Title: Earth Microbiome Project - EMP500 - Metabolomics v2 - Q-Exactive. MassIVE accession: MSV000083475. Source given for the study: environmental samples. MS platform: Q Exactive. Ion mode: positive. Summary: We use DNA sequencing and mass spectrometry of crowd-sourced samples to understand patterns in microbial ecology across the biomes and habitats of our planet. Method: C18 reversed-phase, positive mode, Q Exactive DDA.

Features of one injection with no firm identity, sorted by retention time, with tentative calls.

Scan(spectrum="F1", pepmass=223.1541, z="1+", rtSeconds=135, msms=[(73.0651, 89, "C4H9O+"), (89.0598, 100, "C4H9O2+"), (117.0910, 72, "C6H13O2+"), (133.0860, 25), (223.1528, 7, "precursor")])
Call: Likely 3,6,9,12-Tetraoxatetradecan-1-ol, CCOCCOCCOCCOCCO (C10H22O5, [M+H]+). (p = 0.80).
Possible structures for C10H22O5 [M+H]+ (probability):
- 3,6,9,12-Tetraoxatetradecan-1-ol, CCOCCOCCOCCOCCO: 80%
- none of these: 20%

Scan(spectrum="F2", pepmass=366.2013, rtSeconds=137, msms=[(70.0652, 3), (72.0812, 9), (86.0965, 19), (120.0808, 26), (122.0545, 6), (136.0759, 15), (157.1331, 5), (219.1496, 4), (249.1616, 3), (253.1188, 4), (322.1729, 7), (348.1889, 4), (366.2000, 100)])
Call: Candidate ion formulas, none certain: C18H28N3O5+ (score 0.63, explains 73%). If right, neutral C18H27N3O5, [M+H]+. If C18H28N3O5+: main product ions: 253.1188 C12H17N2O4+, 219.1496 C13H19N2O+, 157.1331 C8H17N2O+, 136.0759 C8H10NO+, 120.0808 C8H10N+, 86.0965 C5H12N+, 72.0812 C4H10N+, 70.0652 C4H8N+.

Scan(spectrum="F3", pepmass=332.1825, z="1+", rtSeconds=141, msms=[(70.0656, 7, "C4H8N+"), (72.0811, 24, "C4H10N+"), (74.0603, 11, "C3H8NO+"), (84.0447, 5, "C4H6NO+"), (84.0810, 5, "C5H10N+"), (86.0965, 100, "C5H12N+"), (102.0555, 6, "C4H8NO2+"), (110.0964, 21, "C7H12N+"), (111.0999, 29), (141.0658, 17, "C6H9N2O2+"), (146.1175, 99, "C7H16NO2+"), (159.0765, 35, "C6H11N2O3+"), (173.1281, 11, "C8H17N2O2+"), (187.0715, 10, "C7H11N2O4+"), (201.1237, 13, "C9H17N2O3+"), (219.1340, 6, "C9H19N2O4+"), (233.1493, 7, "C10H21N2O4+ loss of C4H5NO2"), (250.1430, 9), (309.7825, 5)])
Call: Ion formula probably C14H26N3O6+. (p = 0.54)

Scan(spectrum="F4", pepmass=320.2435, z="1+", rtSeconds=144, msms=[(59.0496, 15, "C3H7O+"), (86.0965, 100), (120.0807, 4), (146.1176, 19), (320.2435, 42, "precursor")])
Call: Ion formula probably C16H34NO5+. This spectrum alone may not be enough to confirm it. (p = 0.60)

Scan(spectrum="F5", pepmass=283.1518, z="1+", rtSeconds=147, msms=[(58.9317, 1), (74.0605, 1), (110.0713, 2), (251.0892, 3), (265.1411, 32, "C13H22NaO4+ loss of H2O"), (283.1516, 100, "precursor")])
Call: Ion formula probably C13H24NaO5+. A better scan would help confirm this. (p = 0.85)

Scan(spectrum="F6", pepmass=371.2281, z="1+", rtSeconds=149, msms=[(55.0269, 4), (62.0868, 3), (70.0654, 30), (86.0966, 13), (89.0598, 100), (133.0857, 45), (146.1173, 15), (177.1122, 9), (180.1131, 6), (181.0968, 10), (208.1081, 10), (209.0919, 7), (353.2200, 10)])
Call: Candidate ion formulas, none certain: C17H31N4O5+ (score 0.58, explains 87%). If right, neutral C17H30N4O5, [M+H]+. If C17H31N4O5+: fragments: 209.0919 C10H13N2O3+, 208.1081 C10H14N3O2+, 181.0968 C9H13N2O2+, 180.1131 C9H14N3O+, 146.1173 C7H16NO2+, 86.0966 C5H12N+, 70.0654 C4H8N+.

Scan(spectrum="F7", pepmass=352.1858, z="1+", rtSeconds=150, msms=[(72.0810, 7, "C4H10N+"), (74.0603, 9, "C3H8NO+"), (104.0703, 4, "C4H10NO2+"), (120.0807, 30, "C8H10N+"), (136.0614, 4, "C4H10NO4+"), (136.0754, 9, "C8H10NO+"), (159.1127, 13, "C7H15N2O2+"), (176.1071, 14, "C11H14NO+"), (196.0968, 4, "C10H14NO3+"), (221.1283, 41, "C12H17N2O2+"), (225.8938, 4), (239.2990, 4), (249.1232, 8, "C13H17N2O3+"), (265.1524, 15), (316.8517, 4), (322.1734, 73), (352.1846, 100, "precursor")])
Call: Ion formula probably C17H26N3O5+. A better scan would help confirm this. (p = 0.55).
Possible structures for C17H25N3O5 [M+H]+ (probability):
- Val-Ser-Phe, CC(C)C(N)C(=O)NC(CO)C(=O)NC(Cc1ccccc1)C(=O)O: 12%
- none of these: 88%

Scan(spectrum="F8", pepmass=472.3132, z="1+", rtSeconds=152, msms=[(70.0654, 9, "C4H8N+"), (72.0810, 47, "C4H10N+"), (84.0446, 4), (86.0965, 33, "C5H12N+"), (90.8927, 4), (138.1333, 4), (144.0654, 53, "C6H10NO3+"), (161.0920, 100, "C6H13N2O3+"), (177.9467, 4), (185.1647, 42, "C10H21N2O+"), (213.1599, 42, "C11H21N2O2+"), (243.1337, 7, "C11H19N2O4+"), (260.1606, 62, "C11H22N3O4+"), (289.9056, 4), (316.0164, 5), (323.6959, 4), (368.1800, 4)])
Call: Ion formula probably C22H42N5O6+. (p = 0.80)

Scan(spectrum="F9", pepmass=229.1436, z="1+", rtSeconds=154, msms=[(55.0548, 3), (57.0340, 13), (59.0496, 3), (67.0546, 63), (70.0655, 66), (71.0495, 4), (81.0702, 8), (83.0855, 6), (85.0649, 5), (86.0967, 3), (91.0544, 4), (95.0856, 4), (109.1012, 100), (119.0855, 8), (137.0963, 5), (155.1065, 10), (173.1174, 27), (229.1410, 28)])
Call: Low-mass fragments fit 173.1174 C9H17O3+, 155.1065 C9H15O2+, 109.1012 C8H13+, 83.0855 C6H11+, 81.0702 C6H9+, 70.0655 C4H8N+, 67.0546 C5H7+, 57.0340 C3H5O+.

Scan(spectrum="F10", pepmass=201.1234, z="1+", rtSeconds=155, msms=[(70.0655, 100, "C4H8N+"), (72.0809, 12, "C4H10N+"), (86.0966, 9, "C5H12N+"), (128.1069, 4, "C7H14NO+ loss of C2H3NO2"), (173.1291, 8, "C8H17N2O2+ loss of CO"), (201.1241, 11, "precursor")])
Call: Likely formula C9H16N2O3 ([M+H]+, ion C9H17N2O3+). (p = 0.75)

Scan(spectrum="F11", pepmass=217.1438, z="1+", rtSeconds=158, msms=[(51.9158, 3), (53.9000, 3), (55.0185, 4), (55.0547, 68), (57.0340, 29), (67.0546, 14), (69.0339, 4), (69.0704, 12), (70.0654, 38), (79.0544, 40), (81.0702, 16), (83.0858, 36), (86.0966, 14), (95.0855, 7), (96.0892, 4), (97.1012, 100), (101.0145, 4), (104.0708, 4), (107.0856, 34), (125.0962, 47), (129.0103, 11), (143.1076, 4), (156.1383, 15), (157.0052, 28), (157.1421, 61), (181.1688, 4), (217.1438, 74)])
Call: Low-mass fragments fit 156.1383 C9H18NO+, 125.0962 C8H13O+, 97.1012 C7H13+, 95.0855 C7H11+, 86.0966 C5H12N+, 83.0858 C6H11+, 81.0702 C6H9+, 70.0654 C4H8N+, 69.0704 C5H9+, 67.0546 C5H7+, 57.0340 C3H5O+.

Scan(spectrum="F12", pepmass=432.2805, z="1+", rtSeconds=158, msms=[(87.0443, 6, "C4H7O2+"), (89.0598, 100, "C4H9O2+"), (107.0703, 3), (133.0859, 60), (177.1121, 19, "C8H17O4+"), (415.2526, 10, "C18H39O10+ loss of NH3")])
Call: Likely Nonaethylene glycol, OCCOCCOCCOCCOCCOCCOCCOCCOCCO (C18H38O10, [M+NH4]+). (p = 0.88).
Possible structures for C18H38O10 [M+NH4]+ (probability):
- Nonaethylene glycol, OCCOCCOCCOCCOCCOCCOCCOCCOCCO: 88%
- none of these: 12%

Scan(spectrum="F13", pepmass=366.2001, z="1+", rtSeconds=160, msms=[(85.0898, 4), (86.0964, 4), (118.0417, 4), (120.0808, 5, "C8H10N+"), (132.1017, 6, "C6H14NO2+"), (136.0754, 5, "C8H10NO+"), (176.1077, 3), (180.1018, 6, "C10H14NO2+"), (265.1519, 14, "C12H22N2NaO3+"), (322.1736, 100, "C14H25N3NaO4+ loss of C2H4O"), (366.1998, 43, "precursor")])
Call: Likely formula C16H29N3O5 ([M+Na]+, ion C16H29N3NaO5+). (p = 0.77)

Scan(spectrum="F14", pepmass=352.2208, z="1+", rtSeconds=162, msms=[(74.0604, 4, "C3H8NO+"), (100.0758, 3, "C5H10NO+"), (101.0709, 2, "C4H9N2O+"), (105.0463, 2), (116.8872, 2), (120.0808, 27, "C8H10N+"), (145.0970, 13), (163.0748, 2, "C10H11O2+"), (173.0917, 5, "C7H13N2O3+"), (180.1021, 26, "C10H14NO2+"), (180.1384, 8, "C11H18NO+"), (183.8231, 2), (203.2273, 2), (352.2207, 100, "precursor")])
Call: Likely formula C16H31N3O4 ([M+Na]+, ion C16H31N3NaO4+). A better scan would help confirm this. (p = 0.84)

Scan(spectrum="F15", pepmass=470.2974, z="1+", rtSeconds=164, msms=[(70.0654, 55, "C4H8N+"), (86.0966, 56, "C5H12N+"), (131.1179, 14, "C6H15N2O+"), (132.1021, 5, "C6H14NO2+"), (208.0969, 3), (225.1238, 6, "C11H17N2O3+"), (229.1548, 100, "C11H21N2O3+"), (242.1494, 11, "C11H20N3O3+")])
Call: [M+H]+ of C22H39N5O6; a weak lead is CCC(C)C(NC(=O)C1CCCN1C(=O)C(CCC(N)=O)NC(=O)C(N)CC(C)C)C(=O)O or something close to it. (p = 0.52)

Scan(spectrum="F16", pepmass=334.1780, z="1+", rtSeconds=164, msms=[(81.0703, 4), (115.0385, 4), (120.0575, 100, "C5H11ClN+"), (123.1168, 17, "C9H15+"), (146.0726, 3), (215.1274, 5, "C11H19O4+"), (334.1783, 13, "precursor")])
Call: Likely formula C16H28ClNO4 ([M+H]+, ion C16H29ClNO4+). (p = 0.76).
Possible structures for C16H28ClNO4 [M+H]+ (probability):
- CC1(C)CC(OC(=O)CCCC(=O)O)CC(C)(C)N1CCCl (in silico): 14%
- none of these: 86%

Scan(spectrum="F17", pepmass=344.2185, rtSeconds=165, msms=[(70.0654, 100, "C4H8N+"), (74.0603, 6, "C3H8NO+"), (82.0655, 9, "C5H8N+"), (83.0686, 6), (86.0965, 28, "C5H12N+"), (109.8876, 3), (122.0963, 10, "C8H12N+"), (123.0997, 9), (124.1121, 52, "C8H14N+"), (125.1155, 55), (126.0909, 4, "C7H12NO+"), (134.0718, 3), (141.1382, 5, "C8H17N2+"), (142.1421, 4), (145.0753, 3), (146.1176, 20, "C7H16NO2+"), (153.1026, 4, "C8H13N2O+"), (156.1378, 6, "C9H18NO+"), (171.1125, 33, "C8H15N2O2+"), (174.9711, 6), (199.1073, 27, "C9H15N2O3+"), (199.1809, 5, "C11H23N2O+"), (227.1744, 5, "C12H23N2O2+"), (243.1709, 5, "C12H23N2O3+"), (247.1654, 16, "C11H23N2O4+ loss of C5H7NO"), (282.1498, 4), (342.0814, 3), (344.2147, 10, "precursor")])
Call: Likely formula C16H29N3O5 ([M+H]+, ion C16H30N3O5+). A better scan would help confirm this. (p = 0.76)

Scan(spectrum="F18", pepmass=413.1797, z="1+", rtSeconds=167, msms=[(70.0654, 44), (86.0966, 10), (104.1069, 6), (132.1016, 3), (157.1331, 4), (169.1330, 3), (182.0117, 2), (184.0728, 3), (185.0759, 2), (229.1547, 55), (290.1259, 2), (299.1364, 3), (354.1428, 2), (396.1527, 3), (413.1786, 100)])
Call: Low-mass fragments fit 157.1331 C8H17N2O+, 132.1016 C6H14NO2+, 104.1069 C5H14NO+, 86.0966 C5H12N+, 70.0654 C4H8N+. Candidate ion formulas, none certain: C19H26N4NaO5+ (score 0.18, explains 92%).

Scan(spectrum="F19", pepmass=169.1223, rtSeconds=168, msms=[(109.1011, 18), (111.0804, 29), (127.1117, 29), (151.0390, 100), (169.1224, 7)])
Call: Composition C10H17O2+; not identified further. Much of the strong signal is not assigned to this ion.
